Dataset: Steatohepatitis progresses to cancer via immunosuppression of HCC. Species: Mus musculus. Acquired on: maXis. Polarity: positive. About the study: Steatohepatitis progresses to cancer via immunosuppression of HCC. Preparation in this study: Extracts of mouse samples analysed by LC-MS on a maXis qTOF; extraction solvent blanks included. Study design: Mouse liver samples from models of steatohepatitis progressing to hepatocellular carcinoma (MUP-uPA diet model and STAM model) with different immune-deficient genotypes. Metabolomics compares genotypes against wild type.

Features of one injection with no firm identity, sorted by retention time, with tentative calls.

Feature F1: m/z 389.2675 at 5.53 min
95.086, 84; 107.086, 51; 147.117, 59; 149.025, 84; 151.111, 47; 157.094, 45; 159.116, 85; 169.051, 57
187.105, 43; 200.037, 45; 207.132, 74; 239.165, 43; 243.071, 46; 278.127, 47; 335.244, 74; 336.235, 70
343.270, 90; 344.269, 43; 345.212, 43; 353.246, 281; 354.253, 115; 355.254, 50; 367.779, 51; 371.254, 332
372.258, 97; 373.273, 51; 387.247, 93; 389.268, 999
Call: Composition C24H37O4+; not identified further.

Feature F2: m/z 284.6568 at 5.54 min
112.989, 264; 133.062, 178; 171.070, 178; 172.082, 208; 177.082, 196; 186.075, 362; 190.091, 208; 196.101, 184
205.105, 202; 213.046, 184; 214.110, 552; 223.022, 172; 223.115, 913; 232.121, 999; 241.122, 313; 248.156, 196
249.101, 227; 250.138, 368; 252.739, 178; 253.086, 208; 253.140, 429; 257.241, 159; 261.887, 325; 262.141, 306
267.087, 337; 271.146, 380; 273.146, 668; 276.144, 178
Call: Unknown.

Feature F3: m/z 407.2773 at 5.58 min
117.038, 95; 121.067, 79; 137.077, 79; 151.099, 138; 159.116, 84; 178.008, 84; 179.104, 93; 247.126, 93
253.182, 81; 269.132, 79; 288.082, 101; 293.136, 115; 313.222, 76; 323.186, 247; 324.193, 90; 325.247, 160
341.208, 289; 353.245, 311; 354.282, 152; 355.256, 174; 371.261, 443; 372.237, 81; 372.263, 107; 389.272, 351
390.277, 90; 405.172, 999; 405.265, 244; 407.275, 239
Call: Tentative composition C24H39O5+.

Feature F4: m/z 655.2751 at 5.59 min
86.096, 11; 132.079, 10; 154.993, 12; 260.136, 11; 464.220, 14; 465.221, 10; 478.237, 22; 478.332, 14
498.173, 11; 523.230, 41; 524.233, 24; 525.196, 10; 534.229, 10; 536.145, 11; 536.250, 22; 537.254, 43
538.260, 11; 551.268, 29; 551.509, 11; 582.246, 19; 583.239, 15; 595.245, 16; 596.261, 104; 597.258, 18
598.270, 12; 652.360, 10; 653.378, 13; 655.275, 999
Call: Precursor loses C5H8O4 to 523.230. Fragments with one fitting formula: 86.096 C5H12N+.

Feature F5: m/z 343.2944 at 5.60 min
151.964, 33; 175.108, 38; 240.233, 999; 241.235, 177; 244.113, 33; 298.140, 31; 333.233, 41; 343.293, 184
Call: Composition C19H39N2O3+; not identified further. A better scan would help confirm this.

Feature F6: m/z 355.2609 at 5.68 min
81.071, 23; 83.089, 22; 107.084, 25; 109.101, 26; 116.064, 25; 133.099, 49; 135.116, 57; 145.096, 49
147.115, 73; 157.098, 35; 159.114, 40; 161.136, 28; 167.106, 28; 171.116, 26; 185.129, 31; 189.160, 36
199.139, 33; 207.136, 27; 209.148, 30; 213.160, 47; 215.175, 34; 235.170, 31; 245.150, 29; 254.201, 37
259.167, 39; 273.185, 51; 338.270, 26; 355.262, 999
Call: Composition C24H35O2+; not identified further. May be an in-source fragment.

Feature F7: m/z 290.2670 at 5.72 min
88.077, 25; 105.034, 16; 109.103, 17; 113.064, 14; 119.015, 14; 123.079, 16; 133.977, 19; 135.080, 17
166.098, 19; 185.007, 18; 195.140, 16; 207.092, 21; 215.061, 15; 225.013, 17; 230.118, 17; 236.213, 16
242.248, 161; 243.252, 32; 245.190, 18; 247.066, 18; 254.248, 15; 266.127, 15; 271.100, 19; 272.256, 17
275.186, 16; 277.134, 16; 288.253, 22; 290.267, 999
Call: Tentative composition C16H36NO3+.

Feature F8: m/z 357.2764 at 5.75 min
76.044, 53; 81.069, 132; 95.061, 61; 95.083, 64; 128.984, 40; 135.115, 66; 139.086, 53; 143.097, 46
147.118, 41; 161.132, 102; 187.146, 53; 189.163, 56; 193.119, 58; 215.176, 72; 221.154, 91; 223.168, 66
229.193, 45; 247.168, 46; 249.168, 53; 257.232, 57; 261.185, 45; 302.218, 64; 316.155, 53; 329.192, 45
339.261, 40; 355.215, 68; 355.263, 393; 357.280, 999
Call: Tentative composition C24H37O2+. A better scan would help confirm this.

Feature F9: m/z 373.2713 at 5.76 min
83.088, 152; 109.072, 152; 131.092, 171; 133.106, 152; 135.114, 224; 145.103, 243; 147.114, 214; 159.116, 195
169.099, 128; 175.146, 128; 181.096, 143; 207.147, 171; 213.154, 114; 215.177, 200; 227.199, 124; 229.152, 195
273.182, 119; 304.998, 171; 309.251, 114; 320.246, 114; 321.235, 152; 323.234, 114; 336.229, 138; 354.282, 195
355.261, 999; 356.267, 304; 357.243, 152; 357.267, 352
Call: Precursor loses H2O to 355.261. Fragments with one fitting formula: 159.116 C12H15+.

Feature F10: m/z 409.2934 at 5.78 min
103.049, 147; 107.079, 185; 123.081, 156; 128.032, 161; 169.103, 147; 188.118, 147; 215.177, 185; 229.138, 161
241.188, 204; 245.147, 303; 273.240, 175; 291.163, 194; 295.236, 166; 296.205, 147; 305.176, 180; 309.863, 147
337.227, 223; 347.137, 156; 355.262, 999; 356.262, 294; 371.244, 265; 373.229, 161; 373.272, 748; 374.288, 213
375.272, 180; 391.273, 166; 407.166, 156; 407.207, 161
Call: Likely formula C24H40O5 ([M+H]+, ion C24H41O5+). Much of the strong signal is not assigned to this ion.

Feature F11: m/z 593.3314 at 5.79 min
95.087, 68; 107.087, 85; 124.074, 76 C7H10NO+; 140.117, 78 C7H14N3+; 164.068, 113; 180.100, 999; 181.105, 111; 197.132, 71 C15H17+
204.009, 83; 279.227, 94 C13H31N2O4+; 301.149, 135 C12H21N4O5+; 303.169, 829 C17H23N2O3+; 304.171, 168; 340.120, 71; 343.160, 198 C14H23N4O6+; 344.172, 203
396.243, 66 C27H30N3+ loss of C6H15NO6; 428.215, 68 C23H30N3O5+ loss of C10H15NO; 468.222, 92; 468.254, 172 C31H34NO3+ loss of C2H11N3O3; 469.212, 68; 469.261, 97; 489.241, 83; 511.263, 78
549.278, 76; 576.148, 80; 591.351, 99; 593.330, 642 C33H45N4O6+ (precursor)
Call: Likely formula C33H44N4O6 ([M+H]+, ion C33H45N4O6+). Likely class: Tetrapyrroles and derivatives. Confidence 0.88.
Candidates for C33H44N4O6 [M+H]+, with the chance of each: Urobilinogen, CCC1=C(C)C(Cc2[nH]c(Cc3[nH]c(CC4NC(=O)C(C)=C4CC)c(C)c3CCC(=O)O)c(CCC(=O)O)c2C)NC1=O 46% | CCC1=C(C)C(Cc2[nH]c(Cc3[nH]c(CC4NC(=O)C(CC)=C4C)c(C)c3CCC(=O)O)c(CCC(=O)O)c2C)NC1=O 4% | CCC1=C(C)C(Cc2[nH]c(Cc3[nH]c(C=C4NC(=O)C(C)C4CC)c(C)c3CCC(=O)O)c(CCC(=O)O)c2C)NC1=O 3% | C=CC1=C(O)NC(Cc2[nH]c(Cc3[nH]c(C=C4NC(=O)C(C)C4CC)c(C)c3CCC(=O)O)c(CCC(=O)O)c2C)C1C 3% | other 44%

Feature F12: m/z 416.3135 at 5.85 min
85.065, 63 C5H9O+; 120.090, 65; 122.031, 69; 123.116, 97 C9H15+; 149.139, 59; 152.115, 57; 162.136, 59; 163.151, 87
175.150, 101; 195.138, 180 C12H19O2+; 203.113, 81; 215.174, 89; 227.187, 57; 229.156, 75; 271.110, 63; 289.217, 83 C19H29O2+ loss of C7H13NO
293.215, 59; 317.169, 57; 335.224, 57; 339.224, 65; 357.275, 999 C24H37O2+ loss of C2H5NO; 358.283, 252 C24H38O2+•; 375.303, 135; 397.256, 123
409.105, 59; 414.223, 57; 414.266, 77; 414.313, 59
Call: Tentative composition C26H42NO3+. Confidence 0.80.

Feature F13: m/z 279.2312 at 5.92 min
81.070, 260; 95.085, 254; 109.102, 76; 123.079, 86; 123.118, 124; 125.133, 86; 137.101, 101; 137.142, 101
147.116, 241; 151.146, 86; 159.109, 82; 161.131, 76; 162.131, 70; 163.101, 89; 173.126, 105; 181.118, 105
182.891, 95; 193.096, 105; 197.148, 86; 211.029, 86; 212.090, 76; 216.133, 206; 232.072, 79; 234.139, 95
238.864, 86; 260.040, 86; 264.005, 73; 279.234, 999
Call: Fragments with one fitting formula: 147.116 C11H15+, 125.133 C9H17+, 109.102 C8H13+, 95.085 C7H11+, 81.070 C6H9+. Ranked ion formulas (unconfirmed): C18H31O2+ (score 0.18, explains 30%).

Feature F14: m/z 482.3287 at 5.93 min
75.028, 286; 92.055, 111; 105.069, 83 C8H9+; 162.114, 117; 163.114, 97 C8H19OS+; 174.093, 76 C8H16NOS+; 183.116, 72 C14H15+; 199.142, 106
209.128, 111; 227.145, 109 C13H23OS+; 295.239, 74; 317.177, 404 C16H29O4S+ loss of C11H19N; 318.180, 138; 319.234, 83; 335.187, 999; 336.192, 175
337.253, 164; 353.202, 798 C19H31NO3S+•; 354.200, 212; 355.207, 92; 371.213, 235 C19H33NO4S+•; 376.213, 76; 402.254, 109; 428.298, 440 C27H42NOS+ loss of 3 H2O
429.306, 185 C27H43NOS+•; 446.308, 365 C27H44NO2S+ loss of 2 H2O; 465.315, 92; 482.327, 233 C27H48NO4S+ (precursor)
Call: Tentative composition C27H48NO4S+. Likely class: Steroids and steroid derivatives. Confidence 0.87.

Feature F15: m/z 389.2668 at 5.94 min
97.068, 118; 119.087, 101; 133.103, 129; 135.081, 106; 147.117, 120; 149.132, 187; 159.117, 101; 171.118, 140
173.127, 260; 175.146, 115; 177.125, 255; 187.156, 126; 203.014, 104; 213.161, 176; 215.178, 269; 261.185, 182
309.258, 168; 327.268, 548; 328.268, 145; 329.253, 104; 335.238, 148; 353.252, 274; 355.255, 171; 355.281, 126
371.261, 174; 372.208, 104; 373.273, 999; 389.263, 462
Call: Composition C24H37O4+; not identified further.

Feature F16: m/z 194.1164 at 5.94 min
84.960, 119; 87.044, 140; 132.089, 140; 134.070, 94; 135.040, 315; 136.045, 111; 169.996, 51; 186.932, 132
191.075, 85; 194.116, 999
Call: Tentative composition C11H16NO2+. A better scan would help confirm this.

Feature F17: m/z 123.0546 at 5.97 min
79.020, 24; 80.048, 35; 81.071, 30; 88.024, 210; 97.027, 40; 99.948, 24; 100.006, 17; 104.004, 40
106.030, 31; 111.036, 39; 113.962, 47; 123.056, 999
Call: Tentative composition C6H7N2O+. A better scan would help confirm this.

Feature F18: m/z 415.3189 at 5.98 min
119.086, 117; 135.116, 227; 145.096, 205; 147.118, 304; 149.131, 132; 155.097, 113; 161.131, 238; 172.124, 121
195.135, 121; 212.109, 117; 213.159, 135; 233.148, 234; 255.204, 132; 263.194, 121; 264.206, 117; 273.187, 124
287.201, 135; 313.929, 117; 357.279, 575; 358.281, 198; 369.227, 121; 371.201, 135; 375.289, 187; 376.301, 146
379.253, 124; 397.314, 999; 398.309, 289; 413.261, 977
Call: Tentative composition C27H43O3+.

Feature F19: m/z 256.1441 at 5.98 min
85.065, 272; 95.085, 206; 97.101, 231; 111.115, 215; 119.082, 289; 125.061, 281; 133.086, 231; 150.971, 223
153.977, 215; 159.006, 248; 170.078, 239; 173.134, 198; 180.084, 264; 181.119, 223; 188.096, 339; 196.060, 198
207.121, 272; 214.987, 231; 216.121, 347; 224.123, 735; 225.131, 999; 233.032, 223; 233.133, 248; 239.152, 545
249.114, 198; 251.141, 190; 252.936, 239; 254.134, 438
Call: Fragments with one fitting formula: 97.101 C7H13+, 95.085 C7H11+.
